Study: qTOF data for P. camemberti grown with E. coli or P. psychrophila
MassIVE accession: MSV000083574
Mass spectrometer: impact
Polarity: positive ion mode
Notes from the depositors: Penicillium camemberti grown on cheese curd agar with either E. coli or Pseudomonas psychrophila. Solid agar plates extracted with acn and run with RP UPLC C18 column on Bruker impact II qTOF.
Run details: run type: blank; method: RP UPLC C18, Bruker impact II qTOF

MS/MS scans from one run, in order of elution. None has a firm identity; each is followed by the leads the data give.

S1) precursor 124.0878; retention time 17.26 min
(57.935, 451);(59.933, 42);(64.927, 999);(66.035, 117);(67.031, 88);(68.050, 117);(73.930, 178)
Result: Ion formula probably C6H10N3+. A better scan would help confirm this. Some main peaks are unassigned, so the spectrum may be mixed.

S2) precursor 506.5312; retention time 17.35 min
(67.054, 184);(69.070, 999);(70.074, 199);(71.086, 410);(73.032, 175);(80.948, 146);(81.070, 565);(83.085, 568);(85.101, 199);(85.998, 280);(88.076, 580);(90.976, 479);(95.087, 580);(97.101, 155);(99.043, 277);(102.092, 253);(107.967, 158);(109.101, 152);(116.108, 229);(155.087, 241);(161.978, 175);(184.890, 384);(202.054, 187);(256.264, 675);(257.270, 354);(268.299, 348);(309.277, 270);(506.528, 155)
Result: Ion formula C34H68NO+; adduct and structure open. A better scan would help confirm this.

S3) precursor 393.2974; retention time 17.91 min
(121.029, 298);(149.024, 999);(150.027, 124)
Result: Likely formula C22H42O4 ([M+Na]+, ion C22H42NaO4+).

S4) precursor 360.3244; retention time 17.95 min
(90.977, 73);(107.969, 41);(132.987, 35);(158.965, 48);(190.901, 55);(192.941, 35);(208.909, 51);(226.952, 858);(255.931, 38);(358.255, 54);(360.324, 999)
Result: Ion formula probably C22H43NNaO+. This ion alone may not settle the call.

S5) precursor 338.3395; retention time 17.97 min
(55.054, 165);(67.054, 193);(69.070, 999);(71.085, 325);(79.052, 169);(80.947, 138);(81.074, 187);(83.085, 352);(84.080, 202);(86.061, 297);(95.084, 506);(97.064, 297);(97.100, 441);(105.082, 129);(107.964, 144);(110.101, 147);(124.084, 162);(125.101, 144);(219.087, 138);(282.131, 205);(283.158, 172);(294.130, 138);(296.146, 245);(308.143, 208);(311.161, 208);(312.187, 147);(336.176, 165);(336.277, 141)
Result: Ion formula probably C22H44NO+. A better scan would help confirm this. Some main peaks are unassigned, so the spectrum may be mixed.

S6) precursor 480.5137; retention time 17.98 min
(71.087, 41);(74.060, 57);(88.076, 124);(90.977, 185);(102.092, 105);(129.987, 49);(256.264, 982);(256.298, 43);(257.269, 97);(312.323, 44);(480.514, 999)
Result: Likely formula C32H65NO ([M+H]+, ion C32H66NO+). Likely class: Fatty Acyls.
Peak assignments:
74.060 = C3H8NO+
88.076 = C4H10NO+
102.092 = C5H12NO+
256.264 = C16H34NO+
480.514 = C32H66NO+ (precursor)
Candidates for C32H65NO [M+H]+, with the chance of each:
N-hexadecylhexadecanamide, CCCCCCCCCCCCCCCCNC(=O)CCCCCCCCCCCCCCC (0.45)
something else (0.55)

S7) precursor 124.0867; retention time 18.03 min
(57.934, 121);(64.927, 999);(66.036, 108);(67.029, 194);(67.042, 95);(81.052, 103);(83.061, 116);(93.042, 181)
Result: Likely formula C6H9N3 ([M+H]+, ion C6H10N3+). Some main peaks are unassigned, so the spectrum may be mixed.

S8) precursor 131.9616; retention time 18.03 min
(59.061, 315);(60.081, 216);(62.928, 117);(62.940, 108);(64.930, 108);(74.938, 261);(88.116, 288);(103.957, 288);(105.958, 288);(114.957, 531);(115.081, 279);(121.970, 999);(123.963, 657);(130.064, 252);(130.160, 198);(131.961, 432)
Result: Likely inorganic or metal-containing ion.

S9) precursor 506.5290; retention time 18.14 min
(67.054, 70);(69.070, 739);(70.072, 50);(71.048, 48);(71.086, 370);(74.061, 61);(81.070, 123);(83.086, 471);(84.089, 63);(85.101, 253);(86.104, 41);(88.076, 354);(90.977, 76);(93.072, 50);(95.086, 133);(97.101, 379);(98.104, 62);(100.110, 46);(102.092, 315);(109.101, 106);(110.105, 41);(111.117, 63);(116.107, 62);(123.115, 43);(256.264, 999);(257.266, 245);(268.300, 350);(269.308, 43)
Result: Likely formula C34H67NO ([M+H]+, ion C34H68NO+).
Peak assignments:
67.054 = C5H7+
69.070 = C5H9+
71.086 = C5H11+
81.070 = C6H9+
83.086 = C6H11+
85.101 = C6H13+
88.076 = C4H10NO+
95.086 = C7H11+
97.101 = C7H13+
102.092 = C5H12NO+
109.101 = C8H13+
111.117 = C8H15+
116.107 = C6H14NO+
256.264 = C16H34NO+
268.300 = C18H38N+
Candidates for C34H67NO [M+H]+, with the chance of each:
N-[(Z)-octadec-9-enyl]hexadecanamide, CCCCCCCCC=CCCCCCCCCNC(=O)CCCCCCCCCCCCCCC (0.29)
something else (0.71)

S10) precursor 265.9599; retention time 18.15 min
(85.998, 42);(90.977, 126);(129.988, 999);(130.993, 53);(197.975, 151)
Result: Likely inorganic or metal-containing ion.

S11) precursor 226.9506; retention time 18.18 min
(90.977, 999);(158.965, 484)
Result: Likely inorganic or metal-containing ion. A better scan would help confirm this.

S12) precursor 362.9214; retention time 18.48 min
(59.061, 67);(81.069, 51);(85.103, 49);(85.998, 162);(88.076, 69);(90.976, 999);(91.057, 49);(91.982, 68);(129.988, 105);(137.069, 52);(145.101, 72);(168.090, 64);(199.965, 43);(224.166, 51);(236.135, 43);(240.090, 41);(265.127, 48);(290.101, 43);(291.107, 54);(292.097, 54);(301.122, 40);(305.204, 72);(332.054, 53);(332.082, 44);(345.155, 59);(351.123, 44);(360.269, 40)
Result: Likely inorganic or metal-containing ion. A better scan would help confirm this.

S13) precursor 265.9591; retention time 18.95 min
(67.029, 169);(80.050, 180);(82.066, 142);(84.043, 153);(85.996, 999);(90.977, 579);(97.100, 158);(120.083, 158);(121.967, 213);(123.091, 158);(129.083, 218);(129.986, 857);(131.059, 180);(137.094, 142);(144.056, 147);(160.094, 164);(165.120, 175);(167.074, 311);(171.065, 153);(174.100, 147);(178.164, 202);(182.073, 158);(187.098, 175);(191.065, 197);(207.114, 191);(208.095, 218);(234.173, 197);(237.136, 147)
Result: Likely inorganic or metal-containing ion. A better scan would help confirm this.

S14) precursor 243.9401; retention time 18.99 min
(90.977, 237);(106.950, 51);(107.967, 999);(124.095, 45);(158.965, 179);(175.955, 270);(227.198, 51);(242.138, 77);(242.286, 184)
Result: Likely inorganic or metal-containing ion. A better scan would help confirm this.

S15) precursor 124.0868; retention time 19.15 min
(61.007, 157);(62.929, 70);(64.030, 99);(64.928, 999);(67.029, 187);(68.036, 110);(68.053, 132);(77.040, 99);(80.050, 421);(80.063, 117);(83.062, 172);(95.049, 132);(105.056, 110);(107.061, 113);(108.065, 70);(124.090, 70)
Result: Likely formula C6H9N3 ([M+H]+, ion C6H10N3+).

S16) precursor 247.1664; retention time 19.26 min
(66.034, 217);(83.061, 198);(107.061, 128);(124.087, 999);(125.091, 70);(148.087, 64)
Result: Ion formula probably C12H19N6+. A better scan would help confirm this.
Peak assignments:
66.034 = C4H4N+
83.061 = C4H7N2+
107.061 = C6H7N2+
124.087 = C6H10N3+
148.087 = C8H10N3+

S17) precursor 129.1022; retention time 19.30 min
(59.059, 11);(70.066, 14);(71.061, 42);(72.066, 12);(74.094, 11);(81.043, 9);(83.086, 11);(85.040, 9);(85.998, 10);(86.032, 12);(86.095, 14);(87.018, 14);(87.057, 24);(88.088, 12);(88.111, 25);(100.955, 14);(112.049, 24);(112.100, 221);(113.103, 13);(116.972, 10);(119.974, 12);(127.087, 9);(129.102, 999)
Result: Ion formula probably C6H13N2O+.
Peak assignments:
71.061 = C3H7N2+
85.040 = C3H5N2O+
129.102 = C6H13N2O+ (precursor)

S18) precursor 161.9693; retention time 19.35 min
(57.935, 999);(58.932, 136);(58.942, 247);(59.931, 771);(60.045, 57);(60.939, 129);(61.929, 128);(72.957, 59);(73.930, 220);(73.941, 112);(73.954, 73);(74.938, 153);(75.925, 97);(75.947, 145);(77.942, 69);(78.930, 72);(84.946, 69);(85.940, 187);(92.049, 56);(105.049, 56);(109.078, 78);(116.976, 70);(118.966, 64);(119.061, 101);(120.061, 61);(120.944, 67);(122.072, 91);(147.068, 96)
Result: Likely inorganic or metal-containing ion.

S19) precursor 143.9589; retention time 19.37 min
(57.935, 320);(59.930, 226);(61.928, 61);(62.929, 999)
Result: Likely inorganic or metal-containing ion.
